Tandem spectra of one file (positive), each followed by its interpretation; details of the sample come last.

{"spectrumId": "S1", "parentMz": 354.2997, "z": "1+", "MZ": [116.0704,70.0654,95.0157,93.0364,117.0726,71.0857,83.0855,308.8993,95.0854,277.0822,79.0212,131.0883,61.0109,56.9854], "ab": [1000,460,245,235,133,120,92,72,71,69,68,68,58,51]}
[M+H]+ of C21H39NO3; a weak lead is N-Palmitoyl proline, CCCCCCCCCCCCCCCC(=O)N1CCCC1C(=O)O or something close to it. Observed at 472 s.
Peaks: 70.0654 C4H8N+; 71.0857 C5H11+; 83.0855 C6H11+; 95.0854 C7H11+; 116.0704 C5H10NO2+
Structure candidates for C21H39NO3 [M+H]+, most likely first: N-Palmitoyl proline, CCCCCCCCCCCCCCCC(=O)N1CCCC1C(=O)O 0.59; none of these 0.41

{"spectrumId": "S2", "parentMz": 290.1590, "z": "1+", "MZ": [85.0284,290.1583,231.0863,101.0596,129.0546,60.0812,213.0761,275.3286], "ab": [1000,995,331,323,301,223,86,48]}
A weak lead: CAR 6:1;O2, C13H23NO6, [M+H]+. Observed at 34 s.
Peaks: 60.0812 C3H10N+; 85.0284 C4H5O2+; 101.0596 C5H9O2+; 129.0546 C6H9O3+; 213.0761 C10H13O5+ (C3H11NO lost); 231.0863 C10H15O6+ (C3H9N lost); 290.1583 C13H24NO6+ precursor

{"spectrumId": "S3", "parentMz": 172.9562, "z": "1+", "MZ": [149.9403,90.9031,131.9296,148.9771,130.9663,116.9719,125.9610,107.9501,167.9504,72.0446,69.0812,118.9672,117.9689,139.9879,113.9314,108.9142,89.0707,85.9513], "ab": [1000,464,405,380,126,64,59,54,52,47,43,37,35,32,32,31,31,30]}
Reads as inorganic or metal-containing ion. Observed at 536 s.

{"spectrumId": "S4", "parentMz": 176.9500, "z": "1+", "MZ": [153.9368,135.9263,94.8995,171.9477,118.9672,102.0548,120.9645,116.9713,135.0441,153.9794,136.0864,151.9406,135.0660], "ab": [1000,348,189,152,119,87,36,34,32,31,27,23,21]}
Reads as inorganic or metal-containing ion. Observed at 714 s.

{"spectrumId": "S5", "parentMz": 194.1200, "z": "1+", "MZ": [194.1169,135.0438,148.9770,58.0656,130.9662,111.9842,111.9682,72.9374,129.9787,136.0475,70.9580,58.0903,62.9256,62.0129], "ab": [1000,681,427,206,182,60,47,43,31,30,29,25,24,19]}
Likely formula C11H15NO2 ([M+H]+, ion C11H16NO2+). Observed at 557 s.
Peaks: 58.0656 C3H8N+; 135.0438 C8H7O2+ (C3H9N lost); 194.1169 C11H16NO2+ precursor
Structure candidates for C11H15NO2 [M+H]+, most likely first: Butyl 4-aminobenzoate, CCCCOC(=O)c1ccc(N)cc1 0.07; CNC(C)Cc1cccc(C(=O)O)c1 (in silico) 0.03; 1,3-Benzodioxolylbutanamine, CCC(N)Cc1ccc2c(c1)OCO2 0.03; none of these 0.87

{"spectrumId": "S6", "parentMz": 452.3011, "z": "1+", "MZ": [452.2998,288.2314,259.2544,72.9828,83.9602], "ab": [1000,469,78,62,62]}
Tentative composition C25H42NO6+. Observed at 250 s.
Peaks: 288.2314 C19H30NO+; 452.2998 C25H42NO6+ precursor

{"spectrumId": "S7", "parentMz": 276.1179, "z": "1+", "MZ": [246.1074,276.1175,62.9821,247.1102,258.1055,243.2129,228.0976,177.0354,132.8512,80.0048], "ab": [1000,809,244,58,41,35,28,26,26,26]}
Precursor loses CH2O to 246.1074. Candidate ion formulas, none certain: C10H18N3O6+ (42% of fragment height). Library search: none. Observed at 225 s.

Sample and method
Organism or sample type: Homo sapiens
Acquired on: Q Exactive
Preparation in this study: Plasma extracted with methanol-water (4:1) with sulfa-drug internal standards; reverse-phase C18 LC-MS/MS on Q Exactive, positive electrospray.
Sample: extract: methanol-water (4:1); sampling clock time: 5:20; method: C18 positive mode Q Exactive; material: blood plasma; time: Visit1; clinical group: sleep deprivation
Title: ONR Primary - Human-Plasma
